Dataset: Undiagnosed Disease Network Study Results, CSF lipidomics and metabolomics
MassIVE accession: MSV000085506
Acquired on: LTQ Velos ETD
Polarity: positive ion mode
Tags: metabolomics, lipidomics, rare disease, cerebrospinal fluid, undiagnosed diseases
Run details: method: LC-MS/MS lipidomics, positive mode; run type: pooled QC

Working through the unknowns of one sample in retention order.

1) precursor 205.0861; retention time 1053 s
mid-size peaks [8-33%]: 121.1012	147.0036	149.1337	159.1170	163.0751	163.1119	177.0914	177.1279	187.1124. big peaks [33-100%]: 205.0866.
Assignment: Ion formula probably C12H13O3+. This scan alone may not settle the call.

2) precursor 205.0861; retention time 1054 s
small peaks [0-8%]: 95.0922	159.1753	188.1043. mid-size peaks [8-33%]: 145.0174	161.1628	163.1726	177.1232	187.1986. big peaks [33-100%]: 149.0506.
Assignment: Ion formula probably C12H13O3+. This scan alone may not settle the call. Much of the strong signal is not assigned to this ion.

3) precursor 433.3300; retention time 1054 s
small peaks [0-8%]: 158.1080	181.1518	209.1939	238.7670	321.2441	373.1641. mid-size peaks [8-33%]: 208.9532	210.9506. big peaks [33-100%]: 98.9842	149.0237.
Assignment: Ion formula probably C27H45O4+.

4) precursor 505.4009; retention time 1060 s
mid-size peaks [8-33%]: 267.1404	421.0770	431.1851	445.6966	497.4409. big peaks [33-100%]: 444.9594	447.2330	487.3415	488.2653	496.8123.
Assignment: Ion formula probably C30H53N2O4+. This scan alone may not settle the call.

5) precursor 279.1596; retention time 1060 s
small peaks [0-8%]: 111.0443	123.0807	137.1335	233.1525. mid-size peaks [8-33%]: 279.1570 [C16H23O4+ precursor]. big peaks [33-100%]: 149.0236 [C8H5O3+].
Assignment: [M+H]+ of C16H22O4; a weak lead is Dibutyl phthalate, CCCCOC(=O)c1ccccc1C(=O)OCCCC or something close to it. Likely class: Benzene and substituted derivatives. (p = 0.51).
Structure candidates for C16H22O4 [M+H]+, most likely first: Dibutyl phthalate, CCCCOC(=O)c1ccccc1C(=O)OCCCC (0.51) | Diisobutyl phthalate, CC(C)COC(=O)c1ccccc1C(=O)OCC(C)C (0.07) | MEHP, CCCCC(CC)COC(=O)c1ccccc1C(=O)O (0.05) | something else (0.37)

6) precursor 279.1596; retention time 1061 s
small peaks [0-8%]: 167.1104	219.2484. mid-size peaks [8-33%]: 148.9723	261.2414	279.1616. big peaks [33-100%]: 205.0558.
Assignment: Composition C16H23O4+; not identified further. This scan alone may not settle the call. Much of the strong signal is not assigned to this ion.

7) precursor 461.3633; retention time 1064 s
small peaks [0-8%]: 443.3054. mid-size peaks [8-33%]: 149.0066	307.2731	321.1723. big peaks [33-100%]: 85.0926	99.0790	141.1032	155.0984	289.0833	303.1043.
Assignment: Composition C29H49O4+; not identified further. This scan alone may not settle the call. Much of the strong signal is not assigned to this ion.

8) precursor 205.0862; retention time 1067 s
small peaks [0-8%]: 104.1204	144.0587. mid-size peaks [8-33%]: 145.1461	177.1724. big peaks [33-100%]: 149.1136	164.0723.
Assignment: Ion formula probably C12H13O3+. This scan alone may not settle the call. Much of the strong signal is not assigned to this ion.

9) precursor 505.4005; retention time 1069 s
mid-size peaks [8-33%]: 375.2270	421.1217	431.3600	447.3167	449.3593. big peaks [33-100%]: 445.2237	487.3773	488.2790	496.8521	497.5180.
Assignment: Ion formula probably C30H53N2O4+. This scan alone may not settle the call. Much of the strong signal is not assigned to this ion.

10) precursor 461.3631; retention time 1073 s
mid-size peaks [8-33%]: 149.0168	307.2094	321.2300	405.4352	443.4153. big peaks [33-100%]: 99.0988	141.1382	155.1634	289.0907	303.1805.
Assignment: Ion formula probably C29H49O4+. This scan alone may not settle the call. Much of the strong signal is not assigned to this ion.

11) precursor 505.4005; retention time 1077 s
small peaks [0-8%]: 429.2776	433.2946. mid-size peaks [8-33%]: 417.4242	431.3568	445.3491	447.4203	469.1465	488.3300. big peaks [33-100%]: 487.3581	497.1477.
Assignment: Ion formula probably C30H53N2O4+. This scan alone may not settle the call. Much of the strong signal is not assigned to this ion.

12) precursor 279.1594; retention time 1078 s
small peaks [0-8%]: 109.1014 [C8H13+]	191.1428. mid-size peaks [8-33%]: 279.1567 [C16H23O4+ precursor]. big peaks [33-100%]: 149.0237 [C8H5O3+].
Assignment: Likely Dibutyl phthalate, CCCCOC(=O)c1ccccc1C(=O)OCCCC or a close isomer (C16H22O4, [M+H]+). Likely class: Benzene and substituted derivatives. (p = 0.79).
Structure candidates for C16H22O4 [M+H]+, most likely first: Dibutyl phthalate, CCCCOC(=O)c1ccccc1C(=O)OCCCC (0.79) | Diisobutyl phthalate, CC(C)COC(=O)c1ccccc1C(=O)OCC(C)C (0.05) | Octyl hydrogen phthalate, CCCCCCCCOC(=O)c1ccccc1C(=O)O (0.03) | MEHP, CCCCC(CC)COC(=O)c1ccccc1C(=O)O (0.03) | something else (0.10)

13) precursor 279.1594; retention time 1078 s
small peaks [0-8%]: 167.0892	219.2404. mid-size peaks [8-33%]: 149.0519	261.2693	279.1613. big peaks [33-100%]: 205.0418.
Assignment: Composition C16H23O4+; not identified further. This scan alone may not settle the call. Much of the strong signal is not assigned to this ion.

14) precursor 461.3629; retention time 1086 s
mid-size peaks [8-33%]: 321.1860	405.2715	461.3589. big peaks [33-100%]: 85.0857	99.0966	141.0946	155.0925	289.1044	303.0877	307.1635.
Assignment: Composition C29H49O4+; not identified further. This scan alone may not settle the call. Much of the strong signal is not assigned to this ion.

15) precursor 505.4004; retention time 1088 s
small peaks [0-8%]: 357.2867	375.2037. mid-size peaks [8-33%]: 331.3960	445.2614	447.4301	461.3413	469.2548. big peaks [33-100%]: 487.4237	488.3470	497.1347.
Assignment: Ion formula probably C30H53N2O4+. This scan alone may not settle the call. Much of the strong signal is not assigned to this ion.

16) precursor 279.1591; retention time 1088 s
small peaks [0-8%]: 137.0964	219.1876. mid-size peaks [8-33%]: 279.1577 [C16H23O4+ precursor]. big peaks [33-100%]: 149.0235 [C8H5O3+].
Assignment: [M+H]+ of C16H22O4; a weak lead is Dibutyl phthalate, CCCCOC(=O)c1ccccc1C(=O)OCCCC or something close to it. Likely class: Benzene and substituted derivatives. (p = 0.52).
Structure candidates for C16H22O4 [M+H]+, most likely first: Dibutyl phthalate, CCCCOC(=O)c1ccccc1C(=O)OCCCC (0.36) | Diisobutyl phthalate, CC(C)COC(=O)c1ccccc1C(=O)OCC(C)C (0.06) | Octyl hydrogen phthalate, CCCCCCCCOC(=O)c1ccccc1C(=O)O (0.06) | something else (0.52)

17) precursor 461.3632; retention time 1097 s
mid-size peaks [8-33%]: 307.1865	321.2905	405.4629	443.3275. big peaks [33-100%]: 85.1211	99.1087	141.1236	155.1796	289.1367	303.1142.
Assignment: Composition C29H49O4+; not identified further. This scan alone may not settle the call. Much of the strong signal is not assigned to this ion.

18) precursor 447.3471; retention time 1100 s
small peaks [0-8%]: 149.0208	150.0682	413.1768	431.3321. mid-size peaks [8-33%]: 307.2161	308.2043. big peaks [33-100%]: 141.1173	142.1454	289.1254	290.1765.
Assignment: Ion formula probably C28H47O4+. This scan alone may not settle the call. Much of the strong signal is not assigned to this ion.

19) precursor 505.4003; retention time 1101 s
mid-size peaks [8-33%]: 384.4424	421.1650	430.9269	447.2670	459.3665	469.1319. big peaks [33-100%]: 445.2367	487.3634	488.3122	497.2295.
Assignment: Ion formula probably C30H53N2O4+. This scan alone may not settle the call.

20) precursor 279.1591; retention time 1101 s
mid-size peaks [8-33%]: 279.1568 [C16H23O4+ precursor]. big peaks [33-100%]: 149.0236 [C8H5O3+].
Assignment: Likely formula C16H22O4 ([M+H]+, ion C16H23O4+). Likely class: Benzene and substituted derivatives. (p = 0.83).
Structure candidates for C16H22O4 [M+H]+, most likely first: Dibutyl phthalate, CCCCOC(=O)c1ccccc1C(=O)OCCCC (0.30) | Diisobutyl phthalate, CC(C)COC(=O)c1ccccc1C(=O)OCC(C)C (0.05) | Octyl hydrogen phthalate, CCCCCCCCOC(=O)c1ccccc1C(=O)O (0.05) | something else (0.60)

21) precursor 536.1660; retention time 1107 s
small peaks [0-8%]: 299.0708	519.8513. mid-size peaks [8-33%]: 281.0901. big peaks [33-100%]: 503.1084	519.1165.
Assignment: Reads as siloxane background ion. This scan alone may not settle the call. (p = 0.93)

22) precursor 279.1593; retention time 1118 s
small peaks [0-8%]: 121.1020	191.1041	221.1166. mid-size peaks [8-33%]: 279.1572 [C16H23O4+ precursor]. big peaks [33-100%]: 149.0235 [C8H5O3+].
Assignment: [M+H]+ of C16H22O4; a weak lead is Dibutyl phthalate, CCCCOC(=O)c1ccccc1C(=O)OCCCC or something close to it. Likely class: Benzene and substituted derivatives. (p = 0.52).
Structure candidates for C16H22O4 [M+H]+, most likely first: Dibutyl phthalate, CCCCOC(=O)c1ccccc1C(=O)OCCCC (0.52) | Diisobutyl phthalate, CC(C)COC(=O)c1ccccc1C(=O)OCC(C)C (0.05) | Octyl hydrogen phthalate, CCCCCCCCOC(=O)c1ccccc1C(=O)O (0.04) | something else (0.39)

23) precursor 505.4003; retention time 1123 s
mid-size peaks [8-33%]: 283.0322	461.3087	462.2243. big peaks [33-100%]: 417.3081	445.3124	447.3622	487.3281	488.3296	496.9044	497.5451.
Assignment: Ion formula probably C30H53N2O4+. This scan alone may not settle the call.

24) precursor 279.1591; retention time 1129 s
small peaks [0-8%]: 171.0664	191.1038	258.7678. mid-size peaks [8-33%]: 279.1568 [C16H23O4+ precursor]. big peaks [33-100%]: 149.0236 [C8H5O3+].
Assignment: Likely formula C16H22O4 ([M+H]+, ion C16H23O4+). Likely class: Benzene and substituted derivatives. (p = 0.90).
Structure candidates for C16H22O4 [M+H]+, most likely first: Dibutyl phthalate, CCCCOC(=O)c1ccccc1C(=O)OCCCC (0.32) | Diisobutyl phthalate, CC(C)COC(=O)c1ccccc1C(=O)OCC(C)C (0.06) | Octyl hydrogen phthalate, CCCCCCCCOC(=O)c1ccccc1C(=O)O (0.06) | something else (0.56)

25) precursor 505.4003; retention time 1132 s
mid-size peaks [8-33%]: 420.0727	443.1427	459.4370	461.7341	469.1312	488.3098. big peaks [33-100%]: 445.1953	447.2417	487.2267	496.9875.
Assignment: Ion formula probably C30H53N2O4+. This scan alone may not settle the call.

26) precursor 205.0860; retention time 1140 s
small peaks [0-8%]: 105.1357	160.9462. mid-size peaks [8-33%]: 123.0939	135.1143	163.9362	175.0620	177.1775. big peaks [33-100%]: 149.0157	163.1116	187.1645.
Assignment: Ion formula probably C12H13O3+. This scan alone may not settle the call. Much of the strong signal is not assigned to this ion.

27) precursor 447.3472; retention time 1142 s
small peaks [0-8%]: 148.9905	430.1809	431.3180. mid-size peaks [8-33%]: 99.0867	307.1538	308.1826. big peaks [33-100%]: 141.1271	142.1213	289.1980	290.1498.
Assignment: Ion formula probably C28H47O4+.

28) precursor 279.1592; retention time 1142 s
small peaks [0-8%]: 123.0804	221.1160. mid-size peaks [8-33%]: 279.1570 [C16H23O4+ precursor]. big peaks [33-100%]: 149.0237 [C8H5O3+].
Assignment: [M+H]+ of C16H22O4; a weak lead is Dibutyl phthalate, CCCCOC(=O)c1ccccc1C(=O)OCCCC or something close to it. Likely class: Benzene and substituted derivatives. (p = 0.52).
Structure candidates for C16H22O4 [M+H]+, most likely first: Dibutyl phthalate, CCCCOC(=O)c1ccccc1C(=O)OCCCC (0.52) | Diisobutyl phthalate, CC(C)COC(=O)c1ccccc1C(=O)OCC(C)C (0.07) | Octyl hydrogen phthalate, CCCCCCCCOC(=O)c1ccccc1C(=O)O (0.05) | something else (0.36)

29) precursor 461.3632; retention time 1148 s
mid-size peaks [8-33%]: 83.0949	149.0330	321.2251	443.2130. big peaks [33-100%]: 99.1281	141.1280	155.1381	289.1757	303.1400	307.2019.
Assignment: Ion formula probably C29H49O4+. This scan alone may not settle the call. Much of the strong signal is not assigned to this ion.

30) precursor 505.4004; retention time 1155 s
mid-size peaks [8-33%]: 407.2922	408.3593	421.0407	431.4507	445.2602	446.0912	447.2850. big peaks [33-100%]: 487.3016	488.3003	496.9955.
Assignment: Ion formula probably C30H53N2O4+. This scan alone may not settle the call.
